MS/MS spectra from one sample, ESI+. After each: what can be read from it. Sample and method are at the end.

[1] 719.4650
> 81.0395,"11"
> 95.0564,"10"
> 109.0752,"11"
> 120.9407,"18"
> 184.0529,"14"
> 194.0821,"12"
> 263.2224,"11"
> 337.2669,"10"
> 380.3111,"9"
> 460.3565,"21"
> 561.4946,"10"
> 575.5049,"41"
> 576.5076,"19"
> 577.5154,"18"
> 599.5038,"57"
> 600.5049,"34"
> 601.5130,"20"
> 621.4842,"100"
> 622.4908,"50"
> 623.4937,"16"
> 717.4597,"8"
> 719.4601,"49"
Likely the lipid PA 36:4 (C39H69O8P, [M+Na]+). A better scan would help confirm this. RT 6.5 min.
Peaks: 184.0529 C12H8O2+•; 263.2224 C14H31O4+; 460.3565 C29H48O4+•; 575.5049 C37H67O4+; 599.5038 C37H68NaO4+; 621.4842 C39H66NaO4+ (loss of H3PO4); 622.4908 C39H67NaO4+•; 719.4601 precursor

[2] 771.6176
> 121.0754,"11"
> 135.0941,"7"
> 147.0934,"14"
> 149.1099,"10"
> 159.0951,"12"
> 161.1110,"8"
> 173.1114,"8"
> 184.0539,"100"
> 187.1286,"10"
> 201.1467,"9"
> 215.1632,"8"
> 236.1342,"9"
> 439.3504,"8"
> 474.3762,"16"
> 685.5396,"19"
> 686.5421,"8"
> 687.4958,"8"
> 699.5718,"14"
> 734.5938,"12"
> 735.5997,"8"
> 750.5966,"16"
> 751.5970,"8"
Fragments with one fitting formula: 121.0754 C7H9N2+. No confident formula. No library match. RT 6.1 min.

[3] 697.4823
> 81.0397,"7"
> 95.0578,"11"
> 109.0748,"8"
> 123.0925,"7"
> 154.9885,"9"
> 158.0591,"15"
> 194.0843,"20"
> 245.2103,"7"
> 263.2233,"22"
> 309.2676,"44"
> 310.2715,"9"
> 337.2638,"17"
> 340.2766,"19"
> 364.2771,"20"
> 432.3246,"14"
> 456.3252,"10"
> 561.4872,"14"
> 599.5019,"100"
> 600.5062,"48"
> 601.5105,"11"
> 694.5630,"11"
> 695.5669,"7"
Ion C39H70O8P+, likely [M+H]+ of C39H69O8P; structure open. Class: Glycerophospholipids. RT 6.2 min.
Peaks: 154.9885 C6H4O3P+; 245.2103 C14H29O3+; 340.2766 C24H36O+•; 364.2771 C26H36O+•; 432.3246 C27H44O4+•; 456.3252 C29H44O4+•; 561.4872 C36H65O4+; 599.5019 C39H67O4+ (loss of H3PO4)

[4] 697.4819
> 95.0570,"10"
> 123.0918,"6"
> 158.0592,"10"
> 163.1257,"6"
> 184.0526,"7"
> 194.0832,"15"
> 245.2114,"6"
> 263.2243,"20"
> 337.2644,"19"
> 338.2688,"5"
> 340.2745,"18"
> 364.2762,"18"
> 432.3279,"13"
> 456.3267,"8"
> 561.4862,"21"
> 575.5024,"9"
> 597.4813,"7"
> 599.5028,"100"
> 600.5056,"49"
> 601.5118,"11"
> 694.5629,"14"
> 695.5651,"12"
Ion C39H70O8P+, likely [M+H]+ of C39H69O8P; structure open. Class: Glycerophospholipids. RT 6.2 min.
Peaks: 245.2114 C14H29O3+; 340.2745 C24H36O+•; 364.2762 C26H36O+•; 561.4862 C36H65O4+; 575.5024 C37H67O4+; 599.5028 C39H67O4+ (loss of H3PO4)

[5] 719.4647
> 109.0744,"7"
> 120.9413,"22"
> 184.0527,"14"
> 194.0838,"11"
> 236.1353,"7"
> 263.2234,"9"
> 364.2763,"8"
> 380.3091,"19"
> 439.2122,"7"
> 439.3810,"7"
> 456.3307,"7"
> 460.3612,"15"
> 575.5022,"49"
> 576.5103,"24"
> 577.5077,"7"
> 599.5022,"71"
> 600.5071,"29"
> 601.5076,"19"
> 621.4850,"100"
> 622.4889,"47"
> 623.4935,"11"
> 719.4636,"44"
Tentative composition C39H69NaO8P+. RT 6.4 min.
Peaks: 184.0527 C12H8O2+•; 380.3091 C27H40O+•; 599.5022 C37H68NaO4+; 621.4850 C39H66NaO4+ (loss of H3PO4); 719.4636 precursor

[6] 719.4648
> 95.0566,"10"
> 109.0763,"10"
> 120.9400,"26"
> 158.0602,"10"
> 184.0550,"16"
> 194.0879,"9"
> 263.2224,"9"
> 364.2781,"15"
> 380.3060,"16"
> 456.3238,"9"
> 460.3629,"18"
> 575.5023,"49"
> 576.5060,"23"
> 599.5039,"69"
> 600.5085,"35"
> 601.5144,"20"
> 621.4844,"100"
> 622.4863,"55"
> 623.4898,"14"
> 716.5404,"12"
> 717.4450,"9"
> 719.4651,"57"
Tentative composition C39H69NaO8P+. RT 6.5 min.
Peaks: 263.2224 C14H31O4+; 599.5039 C37H68NaO4+; 621.4844 C39H66NaO4+ (loss of H3PO4); 719.4651 precursor

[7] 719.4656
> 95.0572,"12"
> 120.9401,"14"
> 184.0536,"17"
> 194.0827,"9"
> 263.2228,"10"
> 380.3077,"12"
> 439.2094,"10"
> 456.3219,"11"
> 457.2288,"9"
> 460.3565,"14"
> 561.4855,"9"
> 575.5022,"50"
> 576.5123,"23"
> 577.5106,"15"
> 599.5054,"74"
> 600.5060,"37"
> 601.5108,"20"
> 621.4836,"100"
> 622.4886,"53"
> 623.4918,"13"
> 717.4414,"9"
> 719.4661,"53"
Likely the lipid PA 36:4 (C39H69O8P, [M+Na]+). A better scan would help confirm this. RT 6.5 min.
Peaks: 263.2228 C14H31O4+; 380.3077 C27H40O+•; 460.3565 C29H48O4+•; 576.5123 C37H68O4+•; 621.4836 C39H66NaO4+ (loss of H3PO4); 719.4661 precursor

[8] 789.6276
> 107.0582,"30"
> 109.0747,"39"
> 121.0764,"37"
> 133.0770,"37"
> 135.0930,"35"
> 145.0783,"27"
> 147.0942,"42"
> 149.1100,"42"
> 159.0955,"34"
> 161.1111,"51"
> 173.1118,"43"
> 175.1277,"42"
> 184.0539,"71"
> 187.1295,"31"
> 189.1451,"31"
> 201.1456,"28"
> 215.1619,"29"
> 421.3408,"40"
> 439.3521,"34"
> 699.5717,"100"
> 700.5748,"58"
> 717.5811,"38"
Fragments with one fitting formula: 121.0764 C7H9N2+. No confident formula. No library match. RT 6.1 min.

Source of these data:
Organism: Cortinarius causticus
MS platform: impact HD
Material: mushroom fruiting body tissue
Setting: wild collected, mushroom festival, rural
Extract: methanol
Title: Mount Pisgah Mushrooms 2019 Samples
